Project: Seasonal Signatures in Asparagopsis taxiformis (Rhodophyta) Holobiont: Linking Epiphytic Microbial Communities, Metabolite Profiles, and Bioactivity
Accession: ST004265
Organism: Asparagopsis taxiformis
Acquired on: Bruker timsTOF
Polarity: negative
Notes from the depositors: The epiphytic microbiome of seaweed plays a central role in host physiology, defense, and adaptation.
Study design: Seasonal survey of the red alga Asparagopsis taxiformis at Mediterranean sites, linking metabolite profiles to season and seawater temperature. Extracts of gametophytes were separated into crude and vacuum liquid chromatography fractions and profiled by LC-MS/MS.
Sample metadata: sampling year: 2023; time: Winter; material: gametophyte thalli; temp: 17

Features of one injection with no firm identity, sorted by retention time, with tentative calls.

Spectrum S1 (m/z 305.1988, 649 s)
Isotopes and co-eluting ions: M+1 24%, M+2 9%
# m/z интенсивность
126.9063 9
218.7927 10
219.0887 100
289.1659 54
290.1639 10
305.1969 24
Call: Best ion formula, uncertain: C15H29O6-. This scan alone may not settle the call.

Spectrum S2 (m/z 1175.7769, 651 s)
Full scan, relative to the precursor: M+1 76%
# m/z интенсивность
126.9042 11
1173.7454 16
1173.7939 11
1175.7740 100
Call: Ion formula C73H107O12-; adduct and structure open. This scan alone may not settle the call.

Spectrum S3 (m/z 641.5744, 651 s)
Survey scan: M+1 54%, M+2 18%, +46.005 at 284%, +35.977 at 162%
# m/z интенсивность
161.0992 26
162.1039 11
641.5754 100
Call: Best ion formula, uncertain: C39H77O6-. This scan alone may not settle the call.

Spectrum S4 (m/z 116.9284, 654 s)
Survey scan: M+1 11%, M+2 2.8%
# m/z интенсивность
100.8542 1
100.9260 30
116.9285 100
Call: Likely inorganic or metal-containing ion. This scan alone may not settle the call. (p = 0.78)

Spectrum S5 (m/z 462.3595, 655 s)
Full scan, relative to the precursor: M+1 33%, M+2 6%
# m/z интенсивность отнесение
112.0410 46 C5H6NO2-
124.0417 24
149.0619 11
166.0515 100 C8H8NO3-
184.0616 80 C8H10NO4-
185.0671 11
419.3531 14 C27H47O3- loss of HNCO
462.3596 93 precursor
Call: Best ion formula, uncertain: C28H48NO4-. (p = 0.57)

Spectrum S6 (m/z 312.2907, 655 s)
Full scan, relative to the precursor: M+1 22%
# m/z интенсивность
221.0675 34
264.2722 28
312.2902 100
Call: Ion formula C19H38NO2-; adduct and structure open. This scan alone may not settle the call.

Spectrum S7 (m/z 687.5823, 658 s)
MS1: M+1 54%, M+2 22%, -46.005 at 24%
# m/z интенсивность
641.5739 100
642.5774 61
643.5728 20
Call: Likely inorganic or metal-containing ion. (p = 0.80)

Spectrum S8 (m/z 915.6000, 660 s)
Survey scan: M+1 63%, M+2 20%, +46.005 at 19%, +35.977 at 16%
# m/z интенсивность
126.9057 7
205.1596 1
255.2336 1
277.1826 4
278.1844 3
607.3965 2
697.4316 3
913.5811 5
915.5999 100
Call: Best ion formula, uncertain: C56H83O10-.

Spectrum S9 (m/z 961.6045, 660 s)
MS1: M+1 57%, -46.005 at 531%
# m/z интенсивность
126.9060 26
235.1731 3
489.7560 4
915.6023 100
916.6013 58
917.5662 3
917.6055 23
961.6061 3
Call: Best ion formula, uncertain: C50H90O15P-.

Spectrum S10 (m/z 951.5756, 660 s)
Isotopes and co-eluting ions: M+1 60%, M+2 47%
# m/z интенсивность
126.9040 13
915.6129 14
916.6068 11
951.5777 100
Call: Best ion formula, uncertain: C56H84ClO10-. Another ion of the same compound would help confirm this.

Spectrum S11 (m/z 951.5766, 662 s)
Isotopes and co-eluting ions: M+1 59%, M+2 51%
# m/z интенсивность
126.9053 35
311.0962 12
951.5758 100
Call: Best ion formula, uncertain: C56H84ClO10-. Another ion of the same compound would help confirm this.

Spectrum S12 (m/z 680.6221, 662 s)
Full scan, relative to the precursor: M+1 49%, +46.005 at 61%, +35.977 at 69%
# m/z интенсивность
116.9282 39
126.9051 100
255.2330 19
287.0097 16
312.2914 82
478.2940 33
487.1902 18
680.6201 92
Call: Best ion formula, uncertain: C42H82NO5-. This scan alone may not settle the call.

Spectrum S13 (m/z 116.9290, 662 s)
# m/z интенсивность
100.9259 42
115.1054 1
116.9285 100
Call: Likely inorganic or metal-containing ion. This scan alone may not settle the call. (p = 0.77)

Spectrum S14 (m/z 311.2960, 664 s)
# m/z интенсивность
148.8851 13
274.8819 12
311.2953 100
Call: Ion formula C20H39O2-; adduct and structure open. This scan alone may not settle the call.

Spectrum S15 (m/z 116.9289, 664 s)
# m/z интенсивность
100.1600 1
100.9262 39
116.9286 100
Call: Likely inorganic or metal-containing ion. This scan alone may not settle the call. (p = 0.78)

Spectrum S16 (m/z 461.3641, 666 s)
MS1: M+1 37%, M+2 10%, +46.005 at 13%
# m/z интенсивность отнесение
163.0762 100 C10H11O2-
164.0772 11
Call: [M-H]- of C29H50O4; a weak lead is Cc1c(C)c2c(c(C)c1O)CCC(C)(CCCC(C)CCCC(C)(O)CCCC(C)(C)O)O2 or something close to it. Likely class: Prenol lipids. (p = 0.51).
Ranked candidates for C29H50O4 [M-H]-: Cc1c(C)c2c(c(C)c1O)CCC(C)(CCCC(C)CCCC(C)(O)CCCC(C)(C)O)O2: 0.17; Cc1c(C)c2c(c(C)c1O)CC(OO)C(C)(CCCC(C)CCCC(C)CCCC(C)C)O2: 0.12; CC1=C(C)C(=O)C(CCC(C)(O)CCCC(C)CCCC(C)CCCC(C)CO)=C(C)C1=O: 0.09; something else: 0.62

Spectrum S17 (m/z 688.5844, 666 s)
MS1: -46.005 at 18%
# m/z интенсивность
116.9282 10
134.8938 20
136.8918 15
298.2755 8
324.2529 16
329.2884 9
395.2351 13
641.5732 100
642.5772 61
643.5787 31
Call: Likely inorganic or metal-containing ion. (p = 0.80)

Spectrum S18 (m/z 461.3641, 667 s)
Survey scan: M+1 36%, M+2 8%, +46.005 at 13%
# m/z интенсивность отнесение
163.0765 100 C10H11O2-
175.0759 24 C11H11O2-
419.3560 17
Call: Ion formula C29H49O4-; adduct and structure open. (p = 0.99).
Ranked candidates for C29H50O4 [M-H]-: Alpha-Tocospiro A, CC(=O)C1(O)C(C)=C(C)C(=O)C12CCC(C)(CCCC(C)CCCC(C)CCCC(C)C)O2: 0.16; something else: 0.84

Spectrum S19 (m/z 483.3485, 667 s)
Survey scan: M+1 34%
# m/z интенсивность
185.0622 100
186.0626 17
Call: Ion formula C31H47O4-; adduct and structure open. This scan alone may not settle the call.

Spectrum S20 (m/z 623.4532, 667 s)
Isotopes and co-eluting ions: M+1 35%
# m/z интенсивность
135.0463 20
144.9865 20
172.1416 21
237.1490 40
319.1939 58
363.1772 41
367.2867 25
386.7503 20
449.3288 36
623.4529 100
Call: Best ion formula, uncertain: C36H63O8-. This scan alone may not settle the call.

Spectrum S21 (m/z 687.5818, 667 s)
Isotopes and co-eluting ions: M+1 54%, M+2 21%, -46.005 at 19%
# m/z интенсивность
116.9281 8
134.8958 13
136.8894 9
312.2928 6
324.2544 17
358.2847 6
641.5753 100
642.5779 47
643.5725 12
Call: Likely inorganic or metal-containing ion. (p = 0.80)

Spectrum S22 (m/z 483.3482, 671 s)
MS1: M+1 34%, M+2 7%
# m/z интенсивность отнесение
185.0615 100 C12H9O2-
186.0627 11
311.2970 5 C20H39O2- loss of C11H8O2
Call: Ion C31H47O4-, likely [M-H]- of C31H48O4; structure open. This scan alone may not settle the call. (p = 0.79)

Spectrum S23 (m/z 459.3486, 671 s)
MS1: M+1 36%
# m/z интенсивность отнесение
163.0769 100 C10H11O2-
164.0786 10
191.0702 8
459.3503 7 precursor
Call: Ion C29H47O4-, likely [M-H]- of C29H48O4; structure open. (p = 0.78).
Ranked candidates for C29H48O4 [M-H]-: 13'-carboxy-alpha-tocopherol, Cc1c(C)c2c(c(C)c1O)CCC(C)(CCCC(C)CCCC(C)CCCC(C)C(=O)O)O2: 0.37; 2-(3-octadecoxybenzoyl)butanoic acid, CCCCCCCCCCCCCCCCCCOc1cccc(C(=O)C(CC)C(=O)O)c1: 0.07; 2,2-dimethyl-3-(3-octadecoxyphenyl)-3-oxopropanoic acid, CCCCCCCCCCCCCCCCCCOc1cccc(C(=O)C(C)(C)C(=O)O)c1: 0.06; CCCC(Oc1c(C)c(C)c2c(c1C)CCC(C)(CCCC(C)CCCC(C)C)O2)C(=O)O: 0.04; something else: 0.46

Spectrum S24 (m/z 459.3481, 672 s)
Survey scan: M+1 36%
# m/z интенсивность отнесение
138.0566 27
163.0766 100 C10H11O2-
Call: Best ion formula, uncertain: C29H47O4-. (p = 0.88).
Ranked candidates for C29H48O4 [M-H]-: 13'-carboxy-alpha-tocopherol, Cc1c(C)c2c(c(C)c1O)CCC(C)(CCCC(C)CCCC(C)CCCC(C)C(=O)O)O2: 0.11; something else: 0.89

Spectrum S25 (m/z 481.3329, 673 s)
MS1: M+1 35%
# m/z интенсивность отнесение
185.0615 100 C12H9O2-
186.0652 18
481.3304 9 precursor
Call: Ion C31H45O4-, likely [M-H]- of C31H46O4; structure open. (p = 0.79)

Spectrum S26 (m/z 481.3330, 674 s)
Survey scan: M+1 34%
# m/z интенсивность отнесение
185.0612 100 C12H9O2-
186.0652 12
213.0578 4
481.3333 9 precursor
Call: Ion C31H45O4-, likely [M-H]- of C31H46O4; structure open. (p = 0.79)

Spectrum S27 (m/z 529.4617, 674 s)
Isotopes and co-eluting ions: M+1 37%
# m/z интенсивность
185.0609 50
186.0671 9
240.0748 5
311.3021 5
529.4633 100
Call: Best ion formula, uncertain: C35H61O3-. This scan alone may not settle the call.

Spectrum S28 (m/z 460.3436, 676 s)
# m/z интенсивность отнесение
123.0349 6
138.0558 100 C7H8NO2-
151.0744 8
163.0769 22 C10H11O2-
164.0360 45 C8H6NO3-
166.0450 5
193.0862 9 C11H13O3-
420.3525 4
460.3420 36 precursor
Call: Best ion formula, uncertain: C28H46NO4-. (p = 0.54).
Ranked candidates for C28H47NO4 [M-H]-: CC(=CCOC(=O)CCC1=C(C)C(O)=NC1=O)CCCC(C)CCCC(C)CCCC(C)C: 0.45; something else: 0.55

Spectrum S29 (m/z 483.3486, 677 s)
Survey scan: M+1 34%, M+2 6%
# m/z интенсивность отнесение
185.0612 100 C12H9O2-
186.0645 12
187.0663 3
187.0763 6 C12H11O2-
Call: Ion C31H47O4-, likely [M-H]- of C31H48O4; structure open. (p = 0.82).
Ranked candidates for C31H48O4 [M-H]-: CC1=C(CC(O)C(C)(O)CCCC(C)CCCC(C)CCCC(C)C)C(=O)c2ccccc2C1=O (in silico): 0.13; CC1=C(CC(OO)C(C)CCCC(C)CCCC(C)CCCC(C)C)C(=O)c2ccccc2C1=O: 0.04; something else: 0.83

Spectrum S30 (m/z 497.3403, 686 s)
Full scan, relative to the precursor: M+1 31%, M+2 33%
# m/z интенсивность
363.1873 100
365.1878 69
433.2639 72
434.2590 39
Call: Best ion formula, uncertain: C29H50ClO4-. Another ion of the same compound would help confirm this. Much of the strong signal is not assigned to this ion.

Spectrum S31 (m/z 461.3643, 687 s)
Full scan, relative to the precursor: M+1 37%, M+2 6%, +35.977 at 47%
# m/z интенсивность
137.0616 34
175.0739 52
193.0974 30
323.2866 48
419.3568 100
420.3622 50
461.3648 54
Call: Best ion formula, uncertain: C29H49O4-.

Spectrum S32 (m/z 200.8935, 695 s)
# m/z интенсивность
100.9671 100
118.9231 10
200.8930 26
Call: Likely inorganic or metal-containing ion. This scan alone may not settle the call. (p = 0.78)

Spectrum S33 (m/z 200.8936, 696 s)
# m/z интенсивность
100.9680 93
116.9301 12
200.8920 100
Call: Likely inorganic or metal-containing ion. This scan alone may not settle the call. (p = 0.78)

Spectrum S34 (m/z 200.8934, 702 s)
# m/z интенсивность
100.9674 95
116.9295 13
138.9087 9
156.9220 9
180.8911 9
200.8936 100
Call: Likely inorganic or metal-containing ion. (p = 0.80)
